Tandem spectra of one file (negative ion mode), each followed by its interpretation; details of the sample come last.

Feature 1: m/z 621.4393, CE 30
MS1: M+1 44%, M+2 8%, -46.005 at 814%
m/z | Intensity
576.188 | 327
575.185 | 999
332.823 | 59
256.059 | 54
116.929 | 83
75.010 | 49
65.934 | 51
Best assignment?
Best ion formula, uncertain: C36H61O8-. Some main peaks are unassigned, so the spectrum may be mixed. Elutes at 7.4 min.

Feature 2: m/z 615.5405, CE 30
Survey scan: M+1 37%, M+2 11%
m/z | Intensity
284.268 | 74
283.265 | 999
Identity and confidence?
Formula candidates: C37H75O4S- (score 0.09, explains 51%). Elutes at 7.4 min.

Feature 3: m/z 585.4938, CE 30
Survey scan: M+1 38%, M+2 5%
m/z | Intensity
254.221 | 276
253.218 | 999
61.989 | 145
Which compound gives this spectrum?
Formula candidates: C35H69O4S- (score 0.08, explains 55%). Elutes at 7.4 min.

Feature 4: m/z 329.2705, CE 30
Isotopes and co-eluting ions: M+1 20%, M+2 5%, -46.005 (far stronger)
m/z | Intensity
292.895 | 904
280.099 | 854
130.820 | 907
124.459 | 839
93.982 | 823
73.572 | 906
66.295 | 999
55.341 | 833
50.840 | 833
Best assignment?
Composition C19H37O4-; not identified further. Some main peaks are unassigned, so the spectrum may be mixed. Elutes at 7.5 min.

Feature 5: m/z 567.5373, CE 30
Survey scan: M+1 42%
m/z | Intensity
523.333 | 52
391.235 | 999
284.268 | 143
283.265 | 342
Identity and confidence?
Composition C36H71O4-; not identified further. Some main peaks are unassigned, so the spectrum may be mixed. Elutes at 7.5 min.

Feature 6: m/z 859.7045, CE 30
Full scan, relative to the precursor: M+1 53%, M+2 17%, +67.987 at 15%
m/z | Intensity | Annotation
284.268 | 71 | 
283.265 | 999 | C18H35O2-
Which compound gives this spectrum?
Best ion formula, uncertain: C53H95O8-. Elutes at 7.5 min.

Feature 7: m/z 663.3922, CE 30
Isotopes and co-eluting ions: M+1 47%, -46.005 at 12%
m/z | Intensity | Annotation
663.391 | 999 | C40H55O8- (precursor)
594.321 | 30 | C35H46O8-•
579.294 | 8 | 
566.325 | 7 | 
531.175 | 9 | 
527.266 | 25 | C30H39O8- loss of C10H16
513.168 | 37 | 
512.173 | 11 | 
511.170 | 7 | 
426.202 | 13 | 
425.198 | 98 | C25H29O6-
408.191 | 25 | 
407.187 | 171 | C25H27O5-
382.211 | 13 | 
381.208 | 88 | C24H29O4-
312.138 | 17 | 
271.062 | 43 | C15H11O5-
241.218 | 8 | C15H29O2-
Identity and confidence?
Best ion formula, uncertain: C40H55O8-. Elutes at 7.5 min.

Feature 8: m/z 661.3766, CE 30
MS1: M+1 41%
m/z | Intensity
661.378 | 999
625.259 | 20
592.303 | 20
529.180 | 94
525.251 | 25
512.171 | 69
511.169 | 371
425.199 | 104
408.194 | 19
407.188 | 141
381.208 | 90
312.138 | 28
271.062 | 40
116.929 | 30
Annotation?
Best ion formula, uncertain: C40H53O8-. Elutes at 7.5 min.

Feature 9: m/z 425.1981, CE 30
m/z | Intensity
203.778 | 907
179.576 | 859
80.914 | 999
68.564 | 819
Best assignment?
Composition C25H29O6-; not identified further. This scan alone may not settle the call. Some main peaks are unassigned, so the spectrum may be mixed. Elutes at 7.5 min.

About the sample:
Mass spectrometer: Thermo Orbitrap Exploris 120
Preparation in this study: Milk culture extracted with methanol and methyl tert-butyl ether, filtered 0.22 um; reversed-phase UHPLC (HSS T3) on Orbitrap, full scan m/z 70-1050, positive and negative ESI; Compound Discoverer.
This injection: strain: isolate CR2; group: thermophile; treatment: thermophilic isolate inoculated, 55 C for 48 hours; material: sterilized milk culture; method: negative ion mode
Title: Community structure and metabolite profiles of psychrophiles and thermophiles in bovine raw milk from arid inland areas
